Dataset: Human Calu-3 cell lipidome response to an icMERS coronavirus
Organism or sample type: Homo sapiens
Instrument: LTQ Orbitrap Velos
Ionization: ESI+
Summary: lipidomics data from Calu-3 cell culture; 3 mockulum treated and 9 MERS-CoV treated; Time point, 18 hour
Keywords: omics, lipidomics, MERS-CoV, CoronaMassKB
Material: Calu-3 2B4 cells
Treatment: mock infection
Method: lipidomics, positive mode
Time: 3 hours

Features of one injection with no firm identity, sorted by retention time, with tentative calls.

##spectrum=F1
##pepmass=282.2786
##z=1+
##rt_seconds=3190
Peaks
	282.279,100.0 C18H36NO+ precursor
	247.242,36.2 C18H31+ (H2O + NH3 lost)
	265.253,32.1 C18H33O+ (NH3 lost)
	97.101,13.6 C7H13+
	135.117,11.2 C10H15+
	114.091,10.9 C6H12NO+
	149.133,10.9 C11H17+
	111.117,9.9 C8H15+
	128.107,8.7 C7H14NO+
	95.085,8.6 C7H11+
	109.101,8.0 C8H13+
	163.148,7.5
	121.101,6.9 C9H13+
	142.123,6.8 C8H16NO+
Tentatively the lipid FA 18:1 amide (C18H35NO, [M+H]+).

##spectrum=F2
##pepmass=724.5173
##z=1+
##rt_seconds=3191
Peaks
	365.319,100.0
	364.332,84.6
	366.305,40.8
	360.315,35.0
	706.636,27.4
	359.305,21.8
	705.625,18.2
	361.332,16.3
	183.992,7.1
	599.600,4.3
Ion formula probably C41H73NO7P+. The selected precursor is its M+2 isotope peak.

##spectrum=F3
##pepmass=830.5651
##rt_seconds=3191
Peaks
	647.501,100.0
	771.493,35.2 C43H73NaO8P+ (C3H9N lost)
	146.982,30.7 C2H5NaO4P+
	625.519,17.4 C41H69O4+
	830.567,14.6 C46H82NNaO8P+ precursor
	184.073,5.4
C46H82NNaO8P+; most likely C46H82NO8P as [M+Na]+. No structure assigned. Class: Glycerophospholipids.

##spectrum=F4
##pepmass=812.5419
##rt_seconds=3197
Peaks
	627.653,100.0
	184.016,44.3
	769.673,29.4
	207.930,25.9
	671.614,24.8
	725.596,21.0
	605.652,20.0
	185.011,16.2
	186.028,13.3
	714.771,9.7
Ion formula probably C44H79NO10P+. Much of the strong signal is not assigned to this ion.

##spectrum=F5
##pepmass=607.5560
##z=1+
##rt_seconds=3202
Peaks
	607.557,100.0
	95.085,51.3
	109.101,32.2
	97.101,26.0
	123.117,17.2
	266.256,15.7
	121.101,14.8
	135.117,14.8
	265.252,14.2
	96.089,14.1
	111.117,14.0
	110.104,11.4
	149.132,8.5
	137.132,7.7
Small ions: 149.132 C11H17+, 137.132 C10H17+, 135.117 C10H15+, 123.117 C9H15+, 121.101 C9H13+, 111.117 C8H15+, 109.101 C8H13+, 97.101 C7H13+, 95.085 C7H11+. Formula candidates: C41H71N2O+ (score 0.11, explains 63%). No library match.

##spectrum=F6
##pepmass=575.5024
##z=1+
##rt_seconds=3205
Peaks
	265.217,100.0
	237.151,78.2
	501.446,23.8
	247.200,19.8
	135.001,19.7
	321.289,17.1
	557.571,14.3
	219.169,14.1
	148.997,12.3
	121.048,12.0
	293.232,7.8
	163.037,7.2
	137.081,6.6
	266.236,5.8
Ion formula probably C37H67O4+. Much of the strong signal is not assigned to this ion.

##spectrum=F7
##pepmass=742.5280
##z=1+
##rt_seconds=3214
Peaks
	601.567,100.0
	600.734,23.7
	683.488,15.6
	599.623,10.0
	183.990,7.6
Ion formula probably C41H75NO8P+. The selected precursor is its M+2 isotope peak.

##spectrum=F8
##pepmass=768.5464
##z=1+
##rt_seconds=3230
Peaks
	709.513,100.0
	627.584,50.8 C39H80O3P+
	626.681,25.5
	585.582,21.6 C37H77O4+
	625.674,5.6
	183.996,4.6
Ion formula probably C41H80NNaO8P+. Class: Glycerophospholipids. This scan alone may not settle the call.

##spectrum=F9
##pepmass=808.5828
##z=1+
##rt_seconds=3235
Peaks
	184.015,100.0 C7H7NO3P+
	748.587,45.0
	749.574,12.5 C44H80NO6P+•
	624.573,9.3 C42H74NO2+
	747.562,4.0
C46H83NO8P+; most likely C46H82NO8P as [M+H]+. No structure assigned. This scan alone may not settle the call.

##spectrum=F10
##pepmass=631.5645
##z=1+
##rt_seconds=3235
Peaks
	631.565,100.0 C41H75O4+ precursor
	341.305,82.1 C21H41O3+
	95.085,55.4 C7H11+
	109.101,41.7 C8H13+
	123.117,23.8 C9H15+
	97.101,19.3 C7H13+
	121.101,16.5 C9H13+
	111.117,11.7 C8H15+
	273.257,11.6 C20H33+
	137.132,10.8 C10H17+
	135.117,10.6 C10H15+
	161.132,10.3 C12H17+
	395.315,9.4 C24H43O4+
	267.268,9.2 C18H35O+
C41H75O4+; most likely C41H76O5 as [M+H-H2O]+. No structure assigned. Class: Glycerolipids.

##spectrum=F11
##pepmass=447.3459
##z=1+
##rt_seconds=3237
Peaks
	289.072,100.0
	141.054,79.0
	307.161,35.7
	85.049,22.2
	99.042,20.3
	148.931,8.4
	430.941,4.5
Ion formula probably C28H47O4+. This scan alone may not settle the call. Much of the strong signal is not assigned to this ion.

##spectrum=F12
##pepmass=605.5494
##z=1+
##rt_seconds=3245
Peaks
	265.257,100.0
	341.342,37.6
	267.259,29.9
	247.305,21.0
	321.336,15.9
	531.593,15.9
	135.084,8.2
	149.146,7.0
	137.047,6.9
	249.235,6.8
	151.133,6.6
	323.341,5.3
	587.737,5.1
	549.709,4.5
Ion formula probably C39H73O4+. Much of the strong signal is not assigned to this ion.

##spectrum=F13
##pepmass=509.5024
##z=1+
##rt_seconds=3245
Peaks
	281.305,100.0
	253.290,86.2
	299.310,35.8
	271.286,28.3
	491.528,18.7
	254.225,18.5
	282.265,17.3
The ion is C32H65N2O2+. This scan alone may not settle the call. Much of the strong signal is not assigned to this ion.

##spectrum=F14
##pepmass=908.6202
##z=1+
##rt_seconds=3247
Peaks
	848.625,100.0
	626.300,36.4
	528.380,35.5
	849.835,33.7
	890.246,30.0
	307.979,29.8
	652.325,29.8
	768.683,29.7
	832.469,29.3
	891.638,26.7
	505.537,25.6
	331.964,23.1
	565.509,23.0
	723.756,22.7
Ion formula probably C47H91NO13P+.

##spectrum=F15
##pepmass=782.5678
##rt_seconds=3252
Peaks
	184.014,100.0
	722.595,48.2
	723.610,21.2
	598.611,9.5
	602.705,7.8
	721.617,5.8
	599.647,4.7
Ion formula probably C44H81NO8P+. Class: Glycerophospholipids. This scan alone may not settle the call.

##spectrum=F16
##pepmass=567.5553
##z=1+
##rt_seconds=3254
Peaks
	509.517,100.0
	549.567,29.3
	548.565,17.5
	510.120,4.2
Likely inorganic or metal-containing ion. This scan alone may not settle the call.

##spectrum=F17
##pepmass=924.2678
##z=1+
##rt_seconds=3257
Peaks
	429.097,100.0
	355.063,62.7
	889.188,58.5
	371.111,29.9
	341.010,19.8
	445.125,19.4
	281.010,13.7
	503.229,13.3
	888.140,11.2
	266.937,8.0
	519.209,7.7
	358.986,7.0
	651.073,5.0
Likely siloxane background ion. This scan alone may not settle the call.

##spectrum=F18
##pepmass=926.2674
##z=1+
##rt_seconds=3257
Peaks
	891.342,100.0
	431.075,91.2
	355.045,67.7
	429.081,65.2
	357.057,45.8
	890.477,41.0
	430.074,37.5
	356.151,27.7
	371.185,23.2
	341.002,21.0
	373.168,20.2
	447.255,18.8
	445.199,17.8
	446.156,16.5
Likely siloxane background ion. This scan alone may not settle the call.

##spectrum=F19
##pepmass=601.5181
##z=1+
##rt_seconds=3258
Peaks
	601.518,100.0 C39H69O4+ precursor
	95.085,77.8 C7H11+
	109.101,49.9 C8H13+
	121.101,43.0 C9H13+
	135.117,40.6 C10H15+
	123.117,29.0 C9H15+
	97.101,26.4 C7H13+
	265.252,25.7 C18H33O+
	107.085,22.0 C8H11+
	93.070,21.9 C7H9+
	263.237,21.3 C18H31O+
	149.132,21.2 C11H17+
	111.117,14.5 C8H15+
	137.132,13.6 C10H17+
C39H69O4+; most likely C39H70O5 as [M+H-H2O]+. No structure assigned.

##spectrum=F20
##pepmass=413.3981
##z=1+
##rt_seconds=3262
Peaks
	109.065,100.0 C7H9O+
	97.064,82.2 C6H9O+
	301.141,67.8
	395.366,40.6
	341.345,35.8
	97.101,32.0 C7H13+
	215.178,28.8
	126.840,23.2
Ion formula probably C26H53O3+. This scan alone may not settle the call.

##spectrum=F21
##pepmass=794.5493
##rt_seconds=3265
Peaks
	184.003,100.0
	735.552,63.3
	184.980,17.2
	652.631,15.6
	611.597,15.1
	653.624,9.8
Ion formula probably C45H79NO8P+. The selected precursor is its M+2 isotope peak.

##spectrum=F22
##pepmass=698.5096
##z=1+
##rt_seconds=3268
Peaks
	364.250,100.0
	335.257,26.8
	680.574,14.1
Ion formula probably C39H73NO7P+.

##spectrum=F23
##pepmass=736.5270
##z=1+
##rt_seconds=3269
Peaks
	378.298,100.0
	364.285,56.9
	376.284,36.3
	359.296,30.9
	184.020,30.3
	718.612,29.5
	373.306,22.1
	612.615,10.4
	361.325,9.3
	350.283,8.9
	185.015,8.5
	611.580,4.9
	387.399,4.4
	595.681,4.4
Ion formula probably C42H75NO7P+. This scan alone may not settle the call.

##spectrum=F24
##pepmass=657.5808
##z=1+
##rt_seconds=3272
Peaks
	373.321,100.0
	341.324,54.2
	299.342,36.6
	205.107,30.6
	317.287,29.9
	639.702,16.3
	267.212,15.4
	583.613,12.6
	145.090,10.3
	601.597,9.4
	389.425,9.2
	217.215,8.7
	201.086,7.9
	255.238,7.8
The ion is C43H77O4+. This scan alone may not settle the call. Much of the strong signal is not assigned to this ion.

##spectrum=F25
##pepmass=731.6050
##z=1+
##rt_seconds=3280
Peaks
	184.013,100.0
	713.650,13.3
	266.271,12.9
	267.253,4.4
The ion is C41H84N2O6P+. This scan alone may not settle the call.

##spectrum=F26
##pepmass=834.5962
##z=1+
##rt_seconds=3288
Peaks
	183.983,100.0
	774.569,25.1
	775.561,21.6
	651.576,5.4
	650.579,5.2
Ion formula probably C48H85NO8P+. This scan alone may not settle the call. Much of the strong signal is not assigned to this ion.

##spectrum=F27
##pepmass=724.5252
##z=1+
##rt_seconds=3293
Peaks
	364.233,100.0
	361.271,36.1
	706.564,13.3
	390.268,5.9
Ion formula probably C41H75NO7P+.

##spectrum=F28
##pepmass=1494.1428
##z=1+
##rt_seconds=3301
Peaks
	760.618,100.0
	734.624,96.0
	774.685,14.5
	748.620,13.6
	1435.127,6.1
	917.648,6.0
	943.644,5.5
Ion formula probably C80H164N2NaO16P2+. Another ion of the same compound would help confirm this. Much of the strong signal is not assigned to this ion.

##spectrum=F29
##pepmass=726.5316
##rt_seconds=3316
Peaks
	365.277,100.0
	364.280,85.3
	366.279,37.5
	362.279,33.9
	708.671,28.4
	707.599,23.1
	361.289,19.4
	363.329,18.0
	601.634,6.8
Ion formula probably C41H75NO7P+. The selected precursor is its M+2 isotope peak.
